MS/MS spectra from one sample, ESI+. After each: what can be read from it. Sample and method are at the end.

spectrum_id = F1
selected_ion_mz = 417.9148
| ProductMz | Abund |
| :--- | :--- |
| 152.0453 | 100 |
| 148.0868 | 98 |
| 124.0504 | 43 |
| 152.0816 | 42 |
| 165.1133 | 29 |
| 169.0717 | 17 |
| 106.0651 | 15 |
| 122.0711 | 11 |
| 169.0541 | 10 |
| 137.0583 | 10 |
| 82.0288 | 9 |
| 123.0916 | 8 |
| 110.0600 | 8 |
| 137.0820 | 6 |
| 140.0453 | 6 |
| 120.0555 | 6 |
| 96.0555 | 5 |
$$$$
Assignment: By mass alone: 169.0717 C6H9N4O2+, 165.1133 C8H13N4+, 152.0816 C7H10N3O+, 152.0453 C6H6N3O2+, 148.0868 C8H10N3+, 140.0453 C5H6N3O2+, 137.0820 C6H9N4+, 124.0504 C5H6N3O+, 123.0916 C7H11N2+, 122.0711 C6H8N3+, 120.0555 C6H6N3+, 110.0600 C6H8NO+, 106.0651 C7H8N+, 82.0288 C4H4NO+. No formula scored well. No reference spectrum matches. RT = 3.6 min

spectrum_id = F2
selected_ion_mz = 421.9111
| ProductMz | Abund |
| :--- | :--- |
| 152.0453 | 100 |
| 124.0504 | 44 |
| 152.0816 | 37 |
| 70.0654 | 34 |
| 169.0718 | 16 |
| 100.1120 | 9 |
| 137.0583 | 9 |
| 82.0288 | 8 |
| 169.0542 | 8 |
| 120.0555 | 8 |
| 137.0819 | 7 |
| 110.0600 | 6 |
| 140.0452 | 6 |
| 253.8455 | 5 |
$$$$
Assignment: By mass alone: 169.0718 C6H9N4O2+, 152.0816 C7H10N3O+, 152.0453 C6H6N3O2+, 140.0452 C5H6N3O2+, 137.0819 C6H9N4+, 124.0504 C5H6N3O+, 120.0555 C6H6N3+, 110.0600 C6H8NO+, 100.1120 C6H14N+, 82.0288 C4H4NO+, 70.0654 C4H8N+. Commonly read as 70.0654 (proline immonium), though other structures fit. No formula scored well. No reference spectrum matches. RT = 3.6 min

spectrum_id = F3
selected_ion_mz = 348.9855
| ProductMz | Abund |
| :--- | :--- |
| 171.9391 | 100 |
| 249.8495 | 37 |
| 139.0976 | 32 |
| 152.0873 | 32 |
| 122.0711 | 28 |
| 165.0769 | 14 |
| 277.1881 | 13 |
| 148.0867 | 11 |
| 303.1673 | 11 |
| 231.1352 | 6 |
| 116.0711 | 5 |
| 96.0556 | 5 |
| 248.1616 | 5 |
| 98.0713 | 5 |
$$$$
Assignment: By mass alone: 148.0867 C8H10N3+, 139.0976 C6H11N4+, 122.0711 C6H8N3+. No formula scored well. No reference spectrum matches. RT = 3.6 min

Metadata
Source given for the study: environmental samples
MS platform: Q Exactive
Method: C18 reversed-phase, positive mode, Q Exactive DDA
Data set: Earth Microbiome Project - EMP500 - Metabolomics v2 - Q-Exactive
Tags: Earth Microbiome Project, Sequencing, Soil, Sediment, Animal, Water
